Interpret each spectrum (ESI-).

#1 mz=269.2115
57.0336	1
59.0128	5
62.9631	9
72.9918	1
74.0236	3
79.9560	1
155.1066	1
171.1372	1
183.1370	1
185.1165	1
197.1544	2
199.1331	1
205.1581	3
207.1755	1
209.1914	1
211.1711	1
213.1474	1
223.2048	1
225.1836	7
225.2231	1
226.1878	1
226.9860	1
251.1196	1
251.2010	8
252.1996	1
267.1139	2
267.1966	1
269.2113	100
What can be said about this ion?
Neutral losses: H2O to 251.2010, C4H8 to 213.1474. Peaks explained: 225.1836 C14H25O2-, 213.1474 C12H21O3-, 205.1581 C14H21O-, 183.1370 C11H19O2-, 171.1372 C10H19O2-, 59.0128 C2H3O2-. Composition C16H29O3-; not identified further.

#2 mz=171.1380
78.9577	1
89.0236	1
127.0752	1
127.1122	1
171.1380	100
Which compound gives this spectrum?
C10H19O2-; most likely C10H20O2 as [M-H]-. No structure assigned.
Ranked candidates for C10H20O2 [M-H]-: 2-ethyl-4,4-dimethylhexanoic acid, CCC(CC(C)(C)CC)C(=O)O (0.09) | 2-ethyl-2,5-dimethylhexanoic acid, CCC(C)(CCC(C)C)C(=O)O (0.06) | 2,4,6-trimethylheptanoic acid, CC(C)CC(C)CC(C)C(=O)O (0.05) | none of these (0.80)

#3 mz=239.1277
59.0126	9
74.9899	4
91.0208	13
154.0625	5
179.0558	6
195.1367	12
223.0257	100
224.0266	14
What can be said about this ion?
Neutral losses: CO2 to 195.1367. Composition C13H19O4-; not identified further. This scan alone may not settle the call. Much of the strong signal is not assigned to this ion.

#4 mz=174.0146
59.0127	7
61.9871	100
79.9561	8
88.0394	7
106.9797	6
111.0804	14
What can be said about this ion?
Ion formula probably C4H4N3O5-.

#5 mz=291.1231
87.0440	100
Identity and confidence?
C16H19O5-; most likely C16H20O5 as [M-H]-. No structure assigned.
Ranked candidates for C16H20O5 [M-H]-: COc1cc(C=CCOC(=O)C(C)C)ccc1OC(C)=O (0.15) | none of these (0.85)

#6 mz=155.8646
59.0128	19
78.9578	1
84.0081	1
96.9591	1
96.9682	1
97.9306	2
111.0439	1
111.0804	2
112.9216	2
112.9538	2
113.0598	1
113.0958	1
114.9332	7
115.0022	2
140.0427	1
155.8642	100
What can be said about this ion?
Likely inorganic or metal-containing ion. This scan alone may not settle the call.

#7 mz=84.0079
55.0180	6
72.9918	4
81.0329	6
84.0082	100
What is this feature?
Ion formula probably C3H2NO2-. This scan alone may not settle the call.

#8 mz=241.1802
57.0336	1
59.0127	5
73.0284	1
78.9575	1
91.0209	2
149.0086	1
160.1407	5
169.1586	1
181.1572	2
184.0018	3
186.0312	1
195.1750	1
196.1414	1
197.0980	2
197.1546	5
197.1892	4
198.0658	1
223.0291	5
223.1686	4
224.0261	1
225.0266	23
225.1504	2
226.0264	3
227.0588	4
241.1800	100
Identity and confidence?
Neutral losses: H2O to 223.1686, CO2 to 197.1892. Main product ions: 223.1686 C14H23O2-, 197.1892 C13H25O-, 181.1572 C12H21O-, 59.0127 C2H3O2-. Composition C14H25O3-; not identified further.

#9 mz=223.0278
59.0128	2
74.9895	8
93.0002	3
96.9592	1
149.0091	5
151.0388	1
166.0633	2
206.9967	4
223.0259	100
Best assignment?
Small ions: 59.0128 C2H3O2-. Ranked ion formulas (unconfirmed): C8H7N4O2S- (score 0.71, explains 78%). Top candidate: [M-H]- of C8H8N4O2S.

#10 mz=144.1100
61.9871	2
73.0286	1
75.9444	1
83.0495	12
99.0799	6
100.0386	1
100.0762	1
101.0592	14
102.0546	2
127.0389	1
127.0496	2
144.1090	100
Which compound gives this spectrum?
No confident match or formula.

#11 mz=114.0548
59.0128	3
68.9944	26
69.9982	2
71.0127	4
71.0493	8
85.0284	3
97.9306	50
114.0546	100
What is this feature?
Neutral losses: HNCO to 71.0493. Peaks explained: 71.0493 C4H7O-, 71.0127 C3H3O2-, 59.0128 C2H3O2-. Composition C5H8NO2-; not identified further.

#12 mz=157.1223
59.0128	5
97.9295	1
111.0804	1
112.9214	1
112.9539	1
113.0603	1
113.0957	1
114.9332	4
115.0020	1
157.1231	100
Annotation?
Neutral losses: C2H6O to 111.0804. Fragment formulas: 113.0957 C7H13O-, 113.0603 C6H9O2-, 111.0804 C7H11O-, 59.0128 C2H3O2-. C9H17O2-; most likely C9H18O2 as [M-H]-. No structure assigned.
Ranked candidates for C9H18O2 [M-H]-: 3,5,5-trimethyl-hexanoic acid, CC(CC(=O)O)CC(C)(C)C (0.25) | Heptyl acetate, CCCCCCCOC(C)=O (0.06) | 4-Methyl-octanoic Acid, CCCCC(C)CCC(=O)O (0.04) | 7-methyloctanoic acid, CC(C)CCCCCC(=O)O (0.04) | none of these (0.61)

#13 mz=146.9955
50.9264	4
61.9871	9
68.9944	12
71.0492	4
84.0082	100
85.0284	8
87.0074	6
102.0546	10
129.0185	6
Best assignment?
C4H4ClN2O2-; most likely C4H4N2O2 as [M+Cl]-. No structure assigned. Another ion of the same compound would help confirm this.

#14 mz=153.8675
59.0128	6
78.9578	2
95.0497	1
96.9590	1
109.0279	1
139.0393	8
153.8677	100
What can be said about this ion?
No annotation.

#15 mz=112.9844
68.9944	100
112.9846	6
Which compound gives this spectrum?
Neutral losses: CO2 to 68.9944. Likely Trifluoroacetic acid, O=C(O)C(F)(F)F (C2HF3O2, [M-H]-). Class: Carboxylic acids and derivatives.
Ranked candidates for C2HF3O2 [M-H]-: Trifluoroacetic acid, O=C(O)C(F)(F)F (0.82) | none of these (0.18)

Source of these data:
Study organism: Rattus norvegicus
MS platform: Thermo Q Exactive HF-X Orbitrap
Preparation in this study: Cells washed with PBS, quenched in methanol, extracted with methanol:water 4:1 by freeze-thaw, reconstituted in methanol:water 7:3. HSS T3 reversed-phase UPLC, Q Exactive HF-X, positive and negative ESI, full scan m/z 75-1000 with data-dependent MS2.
Run details: method: negative ion mode, reversed phase HSS T3; material: Rat H9C2 cell line; chromatography: Reversed phase; ACQUITY UPLC HSS T3 (100 x 2.1mm,1.8um)
Project: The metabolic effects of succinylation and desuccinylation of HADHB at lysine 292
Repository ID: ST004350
